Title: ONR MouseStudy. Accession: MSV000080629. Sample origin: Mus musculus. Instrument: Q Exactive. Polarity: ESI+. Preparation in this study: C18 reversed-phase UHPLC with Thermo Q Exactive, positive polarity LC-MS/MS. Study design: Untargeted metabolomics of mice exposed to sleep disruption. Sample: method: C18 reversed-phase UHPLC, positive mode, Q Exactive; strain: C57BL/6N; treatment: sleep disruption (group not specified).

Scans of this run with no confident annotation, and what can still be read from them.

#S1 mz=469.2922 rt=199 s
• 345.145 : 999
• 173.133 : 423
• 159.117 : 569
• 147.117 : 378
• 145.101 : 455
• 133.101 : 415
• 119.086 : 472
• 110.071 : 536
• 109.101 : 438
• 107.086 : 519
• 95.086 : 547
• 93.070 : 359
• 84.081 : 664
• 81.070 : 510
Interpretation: By mass alone: 173.133 C13H17+, 159.117 C12H15+, 145.101 C11H13+, 119.086 C9H11+, 109.101 C8H13+, 107.086 C8H11+, 95.086 C7H11+, 93.070 C7H9+, 84.081 C5H10N+, 81.070 C6H9+. No confident formula. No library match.

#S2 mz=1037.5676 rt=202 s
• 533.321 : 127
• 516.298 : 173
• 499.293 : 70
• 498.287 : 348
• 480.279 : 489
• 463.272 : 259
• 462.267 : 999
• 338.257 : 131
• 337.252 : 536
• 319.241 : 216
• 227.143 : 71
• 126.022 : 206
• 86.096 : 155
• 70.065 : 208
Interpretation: By mass alone: 86.096 C5H12N+, 70.065 C4H8N+. No confident formula. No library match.

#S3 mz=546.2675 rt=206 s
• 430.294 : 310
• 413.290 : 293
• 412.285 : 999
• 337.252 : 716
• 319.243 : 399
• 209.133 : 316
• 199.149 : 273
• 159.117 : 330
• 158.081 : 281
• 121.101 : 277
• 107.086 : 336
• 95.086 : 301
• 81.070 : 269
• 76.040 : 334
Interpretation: [M+H]+ of C26H43NO9S; a weak lead is CC(CCC(=O)NCC(=O)O)C1CCC2C3C(O)CC4CC(OS(=O)(=O)O)CCC4(C)C3CC(O)C12C or something close to it. Class: Steroids and steroid derivatives.
Assigned peaks: 76.040: C2H6NO2+ | 81.070: C6H9+ | 95.086: C7H11+ | 107.086: C8H11+ | 158.081: C7H12NO3+ | 159.117: C12H15+ | 199.149: C15H19+ | 209.133: C16H17+ | 319.243: C24H31+ | 337.252: C24H33O+ | 412.285: C23H40O6+•
Ranked candidates for C26H43NO9S [M+H]+: CC(CCC(=O)NCC(=O)O)C1CCC2C3C(O)CC4CC(OS(=O)(=O)O)CCC4(C)C3CC(O)C12C, p=19% | CC(CCC(=O)NCC(=O)O)C1CCC2C3C(OS(=O)(=O)O)CC4CC(O)CCC4(C)C3CC(O)C12C, p=6% | something else, p=75%

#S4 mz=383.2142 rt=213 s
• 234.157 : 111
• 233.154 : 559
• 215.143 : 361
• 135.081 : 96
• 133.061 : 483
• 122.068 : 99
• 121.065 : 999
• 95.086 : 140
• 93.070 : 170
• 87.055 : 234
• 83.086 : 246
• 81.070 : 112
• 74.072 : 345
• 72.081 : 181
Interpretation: By mass alone: 95.086 C7H11+, 93.070 C7H9+, 87.055 C3H7N2O+, 83.086 C6H11+, 81.070 C6H9+, 74.072 C2H8N3+, 72.081 C4H10N+. No confident formula. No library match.

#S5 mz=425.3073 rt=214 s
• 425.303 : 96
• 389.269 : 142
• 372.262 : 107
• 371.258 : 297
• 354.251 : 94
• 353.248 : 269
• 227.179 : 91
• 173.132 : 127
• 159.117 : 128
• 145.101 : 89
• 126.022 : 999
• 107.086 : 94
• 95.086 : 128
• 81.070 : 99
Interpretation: Best ion formula, uncertain: C24H42NO5+. What was isolated is the M+1 isotope of that ion.

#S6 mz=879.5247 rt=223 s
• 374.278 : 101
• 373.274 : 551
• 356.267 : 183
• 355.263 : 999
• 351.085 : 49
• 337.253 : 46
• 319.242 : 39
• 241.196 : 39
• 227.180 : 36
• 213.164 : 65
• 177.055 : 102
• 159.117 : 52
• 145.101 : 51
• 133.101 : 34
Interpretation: By mass alone: 159.117 C12H15+, 145.101 C11H13+. No confident formula. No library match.

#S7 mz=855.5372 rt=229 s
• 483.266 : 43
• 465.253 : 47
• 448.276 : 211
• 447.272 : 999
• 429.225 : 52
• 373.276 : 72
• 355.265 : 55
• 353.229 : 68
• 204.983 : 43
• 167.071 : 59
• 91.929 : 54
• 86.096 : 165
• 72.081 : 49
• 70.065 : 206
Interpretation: By mass alone: 86.096 C5H12N+, 70.065 C4H8N+. No confident formula. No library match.

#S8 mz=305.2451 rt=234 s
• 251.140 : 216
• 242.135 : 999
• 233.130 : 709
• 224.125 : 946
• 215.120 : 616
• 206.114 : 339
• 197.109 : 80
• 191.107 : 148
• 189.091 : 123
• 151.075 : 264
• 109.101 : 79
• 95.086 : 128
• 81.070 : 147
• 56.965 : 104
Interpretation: Likely formula C20H32O2 ([M+H]+, ion C20H33O2+). Some main peaks are unassigned, so the spectrum may be mixed.

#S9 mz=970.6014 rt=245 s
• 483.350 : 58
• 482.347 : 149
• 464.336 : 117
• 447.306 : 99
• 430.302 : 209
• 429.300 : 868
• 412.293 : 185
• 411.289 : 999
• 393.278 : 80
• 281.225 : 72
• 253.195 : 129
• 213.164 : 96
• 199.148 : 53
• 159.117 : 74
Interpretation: By mass alone: 159.117 C12H15+. No confident formula. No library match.

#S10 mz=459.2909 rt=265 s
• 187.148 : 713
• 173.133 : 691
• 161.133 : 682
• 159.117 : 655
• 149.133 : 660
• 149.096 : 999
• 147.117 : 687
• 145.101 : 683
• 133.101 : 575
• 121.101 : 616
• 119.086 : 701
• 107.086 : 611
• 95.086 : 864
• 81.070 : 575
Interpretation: By mass alone: 173.133 C13H17+, 161.133 C12H17+, 159.117 C12H15+, 149.133 C11H17+, 145.101 C11H13+, 119.086 C9H11+, 107.086 C8H11+, 95.086 C7H11+, 81.070 C6H9+. Formula candidates: C31H39O3+ 0.15. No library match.

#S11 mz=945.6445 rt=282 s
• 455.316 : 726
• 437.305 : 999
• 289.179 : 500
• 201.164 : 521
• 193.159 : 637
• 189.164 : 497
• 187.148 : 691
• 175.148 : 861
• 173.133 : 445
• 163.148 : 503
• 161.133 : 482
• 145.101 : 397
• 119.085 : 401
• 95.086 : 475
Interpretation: Best ion formula, uncertain: C58H89O10+. This ion alone may not settle the call.
Assigned peaks: 95.086: C7H11+ | 119.085: C9H11+ | 145.101: C11H13+ | 161.133: C12H17+ | 163.148: C12H19+ | 173.133: C13H17+ | 175.148: C13H19+ | 187.148: C14H19+ | 189.164: C14H21+ | 193.159: C13H21O+ | 201.164: C15H21+ | 289.179: C18H25O3+ | 437.305: C29H41O3+ | 455.316: C29H43O4+

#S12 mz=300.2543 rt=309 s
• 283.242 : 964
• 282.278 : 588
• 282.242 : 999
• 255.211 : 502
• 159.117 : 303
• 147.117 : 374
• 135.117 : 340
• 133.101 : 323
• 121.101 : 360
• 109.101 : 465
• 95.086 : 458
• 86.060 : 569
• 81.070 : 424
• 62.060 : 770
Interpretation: By mass alone: 109.101 C8H13+, 95.086 C7H11+, 86.060 C4H8NO+, 81.070 C6H9+, 62.060 C2H8NO+. No confident formula. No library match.
